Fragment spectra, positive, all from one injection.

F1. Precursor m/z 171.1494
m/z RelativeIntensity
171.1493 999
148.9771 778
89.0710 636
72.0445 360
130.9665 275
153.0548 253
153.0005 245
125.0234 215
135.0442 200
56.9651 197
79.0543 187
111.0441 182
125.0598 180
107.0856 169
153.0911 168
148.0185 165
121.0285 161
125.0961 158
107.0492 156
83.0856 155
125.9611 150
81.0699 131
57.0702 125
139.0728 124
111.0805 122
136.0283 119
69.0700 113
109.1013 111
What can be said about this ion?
Ion formula C9H19N2O+; adduct and structure open. This scan alone may not settle the call. RT 1.8 min.

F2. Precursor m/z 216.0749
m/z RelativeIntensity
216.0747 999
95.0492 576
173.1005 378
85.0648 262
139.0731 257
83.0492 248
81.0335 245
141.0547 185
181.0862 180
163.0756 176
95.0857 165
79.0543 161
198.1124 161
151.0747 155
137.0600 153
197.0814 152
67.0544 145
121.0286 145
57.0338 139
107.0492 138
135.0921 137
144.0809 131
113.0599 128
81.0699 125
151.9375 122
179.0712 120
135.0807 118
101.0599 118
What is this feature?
By mass alone: 144.0809 C10H10N+, 141.0547 C7H9O3+, 135.0921 C8H11N2+, 113.0599 C6H9O2+, 107.0492 C7H7O+, 95.0857 C7H11+, 95.0492 C6H7O+, 85.0648 C5H9O+, 83.0492 C5H7O+, 81.0699 C6H9+, 81.0335 C5H5O+, 79.0543 C6H7+, 67.0544 C5H7+, 57.0338 C3H5O+. No formula scored well. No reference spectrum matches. RT 1.8 min.

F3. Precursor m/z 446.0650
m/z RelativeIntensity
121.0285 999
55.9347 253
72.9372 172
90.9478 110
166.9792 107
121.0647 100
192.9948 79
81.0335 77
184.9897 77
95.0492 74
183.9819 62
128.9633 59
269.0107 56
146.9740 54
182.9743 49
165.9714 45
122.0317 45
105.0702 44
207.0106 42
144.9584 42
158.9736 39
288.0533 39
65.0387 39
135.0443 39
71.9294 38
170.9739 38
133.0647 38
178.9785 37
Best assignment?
By mass alone: 121.0647 C8H9O+, 95.0492 C6H7O+, 81.0335 C5H5O+. Formula candidates: C19H16N3O8S+, score 0.27. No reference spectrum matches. RT 1.9 min.

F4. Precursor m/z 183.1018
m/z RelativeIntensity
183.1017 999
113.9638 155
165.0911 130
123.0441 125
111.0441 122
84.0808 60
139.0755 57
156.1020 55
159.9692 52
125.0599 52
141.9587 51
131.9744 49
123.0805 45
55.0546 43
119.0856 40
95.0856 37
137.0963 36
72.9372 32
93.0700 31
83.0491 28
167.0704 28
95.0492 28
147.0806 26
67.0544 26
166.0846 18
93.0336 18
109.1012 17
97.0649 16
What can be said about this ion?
Precursor loses H2O to 165.0911, CH2O2 to 137.0963, C2H4O2 to 123.0805, CH2O2 + H2O to 119.0856. By mass alone: 137.0963 C9H13O+, 125.0599 C7H9O2+, 123.0805 C8H11O+, 123.0441 C7H7O2+, 119.0856 C9H11+, 111.0441 C6H7O2+, 109.1012 C8H13+, 97.0649 C6H9O+, 95.0856 C7H11+, 95.0492 C6H7O+, 93.0700 C7H9+, 93.0336 C6H5O+, 83.0491 C5H7O+, 67.0544 C5H7+, 55.0546 C4H7+. No formula scored well. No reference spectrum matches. RT 1.9 min.

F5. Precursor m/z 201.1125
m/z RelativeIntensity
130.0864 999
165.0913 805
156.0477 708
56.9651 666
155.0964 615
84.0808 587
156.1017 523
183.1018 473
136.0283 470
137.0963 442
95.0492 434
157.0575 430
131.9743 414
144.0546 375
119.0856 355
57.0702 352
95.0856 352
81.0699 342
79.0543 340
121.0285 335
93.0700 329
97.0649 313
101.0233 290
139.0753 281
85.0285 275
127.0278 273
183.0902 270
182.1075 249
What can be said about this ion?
Precursor loses H2O to 183.1018, 2 H2O to 165.0913, CH2O2 + H2O to 137.0963. By mass alone: 137.0963 C9H13O+, 130.0864 C6H12NO2+, 101.0233 C4H5O3+, 97.0649 C6H9O+, 95.0856 C7H11+, 95.0492 C6H7O+, 93.0700 C7H9+, 85.0285 C4H5O2+, 84.0808 C5H10N+, 81.0699 C6H9+, 79.0543 C6H7+, 57.0702 C4H9+. No formula scored well. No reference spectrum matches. RT 1.9 min.

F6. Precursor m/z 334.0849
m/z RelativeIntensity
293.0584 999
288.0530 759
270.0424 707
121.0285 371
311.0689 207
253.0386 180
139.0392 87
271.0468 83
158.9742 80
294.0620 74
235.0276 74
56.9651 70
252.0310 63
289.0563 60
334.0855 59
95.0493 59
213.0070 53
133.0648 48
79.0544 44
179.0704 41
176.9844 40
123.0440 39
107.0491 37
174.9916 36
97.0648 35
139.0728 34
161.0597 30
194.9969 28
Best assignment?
By mass alone: 139.0392 C7H7O3+, 95.0493 C6H7O+. No formula scored well. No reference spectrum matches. RT 1.9 min.

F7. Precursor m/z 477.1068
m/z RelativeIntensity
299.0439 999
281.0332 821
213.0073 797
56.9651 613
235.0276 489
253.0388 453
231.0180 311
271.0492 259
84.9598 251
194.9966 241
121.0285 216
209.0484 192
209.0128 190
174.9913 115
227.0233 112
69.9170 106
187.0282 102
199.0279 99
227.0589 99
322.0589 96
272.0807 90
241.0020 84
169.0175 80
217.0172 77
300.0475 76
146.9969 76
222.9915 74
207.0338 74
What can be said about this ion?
Likely metal adduct ion. (p = 0.78). RT 2.0 min.

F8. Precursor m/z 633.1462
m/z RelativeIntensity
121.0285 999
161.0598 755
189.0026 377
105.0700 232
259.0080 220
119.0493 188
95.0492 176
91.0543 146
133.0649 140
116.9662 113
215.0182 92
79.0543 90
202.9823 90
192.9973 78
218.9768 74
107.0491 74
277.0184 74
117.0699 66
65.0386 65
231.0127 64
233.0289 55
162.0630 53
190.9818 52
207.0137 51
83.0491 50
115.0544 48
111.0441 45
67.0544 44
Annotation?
Formula candidates: C29H29O16+, score 0.83. If right, neutral C29H28O16, [M+H]+. If C29H29O16+: fragments: 277.0184 C9H9O10+, 259.0080 C9H7O9+, 233.0289 C8H9O8+, 231.0127 C8H7O8+, 215.0182 C8H7O7+, 207.0137 C6H7O8+, 192.9973 C5H5O8+, 190.9818 C5H3O8+, 189.0026 C6H5O7+, 161.0598 C10H9O2+, 133.0649 C9H9O+, 121.0285 C7H5O2+, 119.0493 C8H7O+, 117.0699 C9H9+, 115.0544 C9H7+, 111.0441 C6H7O2+, 107.0491 C7H7O+, 105.0700 C8H9+, 95.0492 C6H7O+, 91.0543 C7H7+, 83.0491 C5H7O+, 79.0543 C6H7+, 67.0544 C5H7+, 65.0386 C5H5+. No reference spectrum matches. RT 2.0 min.

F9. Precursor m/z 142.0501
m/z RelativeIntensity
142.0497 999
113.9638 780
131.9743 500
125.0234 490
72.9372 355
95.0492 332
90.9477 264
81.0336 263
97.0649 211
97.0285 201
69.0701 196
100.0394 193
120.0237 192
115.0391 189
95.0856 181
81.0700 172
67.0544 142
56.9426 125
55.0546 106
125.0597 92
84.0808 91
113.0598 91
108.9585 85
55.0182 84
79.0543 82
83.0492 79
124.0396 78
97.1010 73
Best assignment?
Ion formula C6H8NO3+; adduct and structure open. This scan alone may not settle the call. RT 2.0 min.

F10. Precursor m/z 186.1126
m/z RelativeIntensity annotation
57.0702 999 C4H9+
102.0914 901 C5H12NO+ loss of C4H4O2
102.0550 830 C4H8NO2+ loss of C5H8O
85.0284 496 C4H5O2+
81.0699 258 C6H9+
123.0805 176 C8H11O+ loss of CH5NO2
121.1012 170
85.0648 142 C5H9O+
167.1066 124
157.1057 120
107.0856 117 C8H11+ loss of CH5NO3
141.0911 112 C8H13O2+ loss of CH3NO
84.0809 111 C5H10N+
95.0856 111 C7H11+ loss of C2H5NO3
125.0961 98 C8H13O+ loss of CH3NO2
85.0841 97
79.0543 94 C6H7+
140.0789 88
93.0699 85 C7H9+ loss of C2H7NO3
67.0544 80 C5H7+
123.1168 74
139.0755 71 C8H11O2+ loss of CH5NO
151.0755 66 C9H11O2+ loss of H2O + NH3
149.0961 64
125.0598 64 C7H9O2+ loss of C2H7NO
126.0631 63
97.1013 62 C7H13+ loss of C2H3NO3
55.0546 59 C4H7+
What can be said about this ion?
Likely formula C9H15NO3 ([M+H]+, ion C9H16NO3+). (p = 0.81). RT 2.0 min.
Structure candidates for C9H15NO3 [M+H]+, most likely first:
CC(=O)CC(=O)NC(=O)CC(C)C (in silico): 0.07
2-methyl-N-(3-oxobutanoyl)butanamide, CCC(C)C(=O)NC(=O)CC(C)=O: 0.06
N-(3-oxobutanoyl)pentanamide, CCCCC(=O)NC(=O)CC(C)=O: 0.04
something else: 0.83

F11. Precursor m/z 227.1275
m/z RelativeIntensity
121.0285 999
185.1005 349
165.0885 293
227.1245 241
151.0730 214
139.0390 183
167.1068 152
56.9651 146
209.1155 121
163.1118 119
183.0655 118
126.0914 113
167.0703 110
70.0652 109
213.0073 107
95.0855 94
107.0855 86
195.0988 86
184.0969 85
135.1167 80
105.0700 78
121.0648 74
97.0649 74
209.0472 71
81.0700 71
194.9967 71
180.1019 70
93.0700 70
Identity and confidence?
Precursor loses C2H4O2 to 167.1068, CH2O2 + H2O to 163.1118. By mass alone: 163.1118 C11H15O+, 139.0390 C7H7O3+, 135.1167 C10H15+, 121.0648 C8H9O+, 107.0855 C8H11+, 105.0700 C8H9+, 97.0649 C6H9O+, 95.0855 C7H11+, 93.0700 C7H9+, 81.0700 C6H9+, 70.0652 C4H8N+. No formula scored well. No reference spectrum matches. RT 2.0 min.

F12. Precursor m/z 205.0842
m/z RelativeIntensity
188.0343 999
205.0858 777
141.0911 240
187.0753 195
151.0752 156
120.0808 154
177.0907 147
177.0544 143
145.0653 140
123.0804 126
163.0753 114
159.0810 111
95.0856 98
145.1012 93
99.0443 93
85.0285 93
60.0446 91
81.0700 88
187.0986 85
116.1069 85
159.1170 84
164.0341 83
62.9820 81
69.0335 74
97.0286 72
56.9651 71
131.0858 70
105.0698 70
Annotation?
By mass alone: 145.1012 C11H13+, 141.0911 C8H13O2+, 123.0804 C8H11O+, 116.1069 C6H14NO+, 105.0698 C8H9+, 99.0443 C5H7O2+, 97.0286 C5H5O2+, 95.0856 C7H11+, 85.0285 C4H5O2+, 81.0700 C6H9+, 69.0335 C4H5O+, 60.0446 C2H6NO+. No formula scored well. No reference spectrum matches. RT 2.0 min.

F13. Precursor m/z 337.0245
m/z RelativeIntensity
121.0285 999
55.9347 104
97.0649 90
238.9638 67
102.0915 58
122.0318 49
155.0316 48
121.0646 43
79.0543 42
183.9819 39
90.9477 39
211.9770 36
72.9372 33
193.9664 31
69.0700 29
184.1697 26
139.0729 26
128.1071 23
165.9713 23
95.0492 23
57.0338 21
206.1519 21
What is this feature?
Probably not a sample metabolite as such: iron adduct ion, FeC13H15NO6+. This scan alone may not settle the call. (p = 0.81). RT 2.0 min.

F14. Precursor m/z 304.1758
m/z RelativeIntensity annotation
113.0598 999 C6H9O2+
121.0285 120 C7H5O2+
274.9984 73
165.0662 48
95.0491 46 C6H7O+
287.1652 41
69.0336 35
263.0548 33
167.0678 31
139.0392 31
114.0632 30
130.0655 30
253.0384 26
248.1037 25
177.0552 25
181.0495 25
141.0549 23
131.0686 23
139.0736 23
56.9651 22
137.0598 21
179.0706 21
235.0279 20
81.0700 20
Which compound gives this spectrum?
Tentatively C=C(C)C(=O)OCCOCCOCCOC(=O)C(=C)C or a related isomer (C14H22O6, [M+NH4]+). (p = 0.52). RT 2.0 min.
Structure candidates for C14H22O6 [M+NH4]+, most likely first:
C=C(C)C(=O)OCCOCCOCCOC(=O)C(=C)C: 0.42
something else: 0.58

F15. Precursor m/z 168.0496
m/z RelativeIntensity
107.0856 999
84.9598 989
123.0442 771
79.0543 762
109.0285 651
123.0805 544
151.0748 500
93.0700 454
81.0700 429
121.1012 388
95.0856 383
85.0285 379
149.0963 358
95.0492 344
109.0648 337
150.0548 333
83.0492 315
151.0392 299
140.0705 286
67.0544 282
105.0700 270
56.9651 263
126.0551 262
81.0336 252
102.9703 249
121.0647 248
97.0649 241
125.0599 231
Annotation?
By mass alone: 121.0647 C8H9O+, 109.0648 C7H9O+, 105.0700 C8H9+, 95.0492 C6H7O+, 93.0700 C7H9+, 83.0492 C5H7O+, 81.0700 C6H9+, 81.0336 C5H5O+, 79.0543 C6H7+, 67.0544 C5H7+. No formula scored well. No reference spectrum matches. RT 2.0 min.

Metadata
Organism or sample type: Alternaria
Instrument: Q Exactive
Time: 3 weeks
Method: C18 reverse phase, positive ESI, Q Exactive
Material: fungal culture extract
Extract: ethyl acetate
Dataset: Chemical and Genetic Fungal Diversity
Accession: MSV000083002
